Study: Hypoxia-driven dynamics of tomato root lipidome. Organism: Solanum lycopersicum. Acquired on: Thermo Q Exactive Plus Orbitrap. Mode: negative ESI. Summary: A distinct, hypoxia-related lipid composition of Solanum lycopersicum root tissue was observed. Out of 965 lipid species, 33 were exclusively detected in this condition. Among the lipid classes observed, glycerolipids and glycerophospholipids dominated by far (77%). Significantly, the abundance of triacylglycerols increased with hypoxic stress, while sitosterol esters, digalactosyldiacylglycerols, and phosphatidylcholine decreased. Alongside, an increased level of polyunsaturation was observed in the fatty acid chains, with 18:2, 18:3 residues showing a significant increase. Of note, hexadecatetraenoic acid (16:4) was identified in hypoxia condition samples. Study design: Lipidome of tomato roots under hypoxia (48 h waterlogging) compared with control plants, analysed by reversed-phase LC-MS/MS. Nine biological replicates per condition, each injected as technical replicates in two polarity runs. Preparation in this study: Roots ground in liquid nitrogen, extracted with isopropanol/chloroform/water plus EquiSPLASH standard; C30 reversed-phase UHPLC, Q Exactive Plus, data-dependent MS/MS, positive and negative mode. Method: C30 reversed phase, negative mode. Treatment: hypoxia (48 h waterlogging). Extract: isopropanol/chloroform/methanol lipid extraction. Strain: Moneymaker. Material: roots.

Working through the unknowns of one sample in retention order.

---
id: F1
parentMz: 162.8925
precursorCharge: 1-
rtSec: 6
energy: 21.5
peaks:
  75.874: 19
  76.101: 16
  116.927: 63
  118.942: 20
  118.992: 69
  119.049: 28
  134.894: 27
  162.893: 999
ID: Likely inorganic or metal-containing ion. This scan alone may not settle the call. Confidence 0.78.

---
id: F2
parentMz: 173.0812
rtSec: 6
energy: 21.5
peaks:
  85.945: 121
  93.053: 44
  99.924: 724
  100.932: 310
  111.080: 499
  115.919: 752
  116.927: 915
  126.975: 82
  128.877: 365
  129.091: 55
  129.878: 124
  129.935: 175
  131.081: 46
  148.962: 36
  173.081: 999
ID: Likely inorganic or metal-containing ion. Confidence 0.80. The spectrum may be mixed.

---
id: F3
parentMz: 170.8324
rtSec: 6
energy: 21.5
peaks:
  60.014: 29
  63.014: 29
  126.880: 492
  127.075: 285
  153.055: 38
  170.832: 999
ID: Likely inorganic or metal-containing ion. This scan alone may not settle the call. Confidence 0.78. The spectrum may be mixed.

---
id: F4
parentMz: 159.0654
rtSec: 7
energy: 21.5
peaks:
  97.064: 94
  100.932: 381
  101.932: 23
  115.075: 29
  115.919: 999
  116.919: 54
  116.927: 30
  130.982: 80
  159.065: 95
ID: Likely inorganic or metal-containing ion. Confidence 0.80. The spectrum may be mixed.

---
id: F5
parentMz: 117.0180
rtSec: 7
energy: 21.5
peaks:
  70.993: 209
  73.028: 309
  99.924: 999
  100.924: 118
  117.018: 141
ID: Likely inorganic or metal-containing ion. This scan alone may not settle the call. Confidence 0.78. The spectrum may be mixed.

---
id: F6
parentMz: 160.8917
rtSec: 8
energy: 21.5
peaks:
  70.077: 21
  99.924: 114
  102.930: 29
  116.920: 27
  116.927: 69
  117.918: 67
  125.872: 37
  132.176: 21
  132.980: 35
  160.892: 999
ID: Likely inorganic or metal-containing ion. Confidence 0.80. The spectrum may be mixed.

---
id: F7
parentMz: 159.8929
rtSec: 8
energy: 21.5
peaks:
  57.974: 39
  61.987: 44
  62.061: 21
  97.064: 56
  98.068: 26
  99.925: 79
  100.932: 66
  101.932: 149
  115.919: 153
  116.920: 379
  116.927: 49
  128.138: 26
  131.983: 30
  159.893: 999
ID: Likely inorganic or metal-containing ion. Confidence 0.80. The spectrum may be mixed.

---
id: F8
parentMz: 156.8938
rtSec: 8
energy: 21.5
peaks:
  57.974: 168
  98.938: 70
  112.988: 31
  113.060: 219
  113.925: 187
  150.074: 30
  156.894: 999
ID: Likely inorganic or metal-containing ion. Confidence 0.80. The spectrum may be mixed.

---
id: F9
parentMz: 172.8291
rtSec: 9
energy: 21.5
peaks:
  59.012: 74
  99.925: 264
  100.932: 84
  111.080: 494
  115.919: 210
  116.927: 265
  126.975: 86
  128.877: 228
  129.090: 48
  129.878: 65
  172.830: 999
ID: Likely inorganic or metal-containing ion. Confidence 0.80. The spectrum may be mixed.

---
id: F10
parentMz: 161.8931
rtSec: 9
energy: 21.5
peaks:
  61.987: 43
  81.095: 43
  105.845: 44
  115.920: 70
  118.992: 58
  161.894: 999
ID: Likely inorganic or metal-containing ion. Confidence 0.65.

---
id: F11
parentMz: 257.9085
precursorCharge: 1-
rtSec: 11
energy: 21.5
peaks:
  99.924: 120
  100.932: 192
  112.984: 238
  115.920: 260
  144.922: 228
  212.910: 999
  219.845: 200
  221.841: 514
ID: Likely inorganic or metal-containing ion. Confidence 0.80.

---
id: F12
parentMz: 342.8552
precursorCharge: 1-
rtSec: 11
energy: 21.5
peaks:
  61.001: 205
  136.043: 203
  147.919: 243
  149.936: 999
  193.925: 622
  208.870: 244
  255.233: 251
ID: Likely inorganic or metal-containing ion. Confidence 0.80.

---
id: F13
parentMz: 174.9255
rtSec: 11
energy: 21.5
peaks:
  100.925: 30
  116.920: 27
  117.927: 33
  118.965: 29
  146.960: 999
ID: Likely inorganic or metal-containing ion. Confidence 0.80. The spectrum may be mixed.

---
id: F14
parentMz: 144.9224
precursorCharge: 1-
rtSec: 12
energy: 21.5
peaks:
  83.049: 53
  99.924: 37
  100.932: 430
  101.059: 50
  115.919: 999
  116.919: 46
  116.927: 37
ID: Likely inorganic or metal-containing ion. Confidence 0.80.

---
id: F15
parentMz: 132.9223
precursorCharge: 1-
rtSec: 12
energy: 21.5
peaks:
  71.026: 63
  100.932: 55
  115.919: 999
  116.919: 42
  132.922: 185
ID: Likely inorganic or metal-containing ion. This scan alone may not settle the call. Confidence 0.78.

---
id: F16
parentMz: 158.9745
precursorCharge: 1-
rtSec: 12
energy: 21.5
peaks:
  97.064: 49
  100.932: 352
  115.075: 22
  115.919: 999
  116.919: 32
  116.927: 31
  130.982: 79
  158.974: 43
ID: Likely inorganic or metal-containing ion. Confidence 0.80.

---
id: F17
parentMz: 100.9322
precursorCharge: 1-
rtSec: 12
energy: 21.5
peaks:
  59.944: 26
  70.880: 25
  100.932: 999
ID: Likely inorganic or metal-containing ion. This scan alone may not settle the call. Confidence 0.77.

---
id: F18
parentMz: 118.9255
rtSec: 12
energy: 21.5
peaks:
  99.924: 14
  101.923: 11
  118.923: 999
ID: Likely inorganic or metal-containing ion. This scan alone may not settle the call. Confidence 0.78.

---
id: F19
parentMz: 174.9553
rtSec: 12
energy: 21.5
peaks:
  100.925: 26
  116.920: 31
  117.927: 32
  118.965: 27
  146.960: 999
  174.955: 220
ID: Likely inorganic or metal-containing ion. Confidence 0.80.
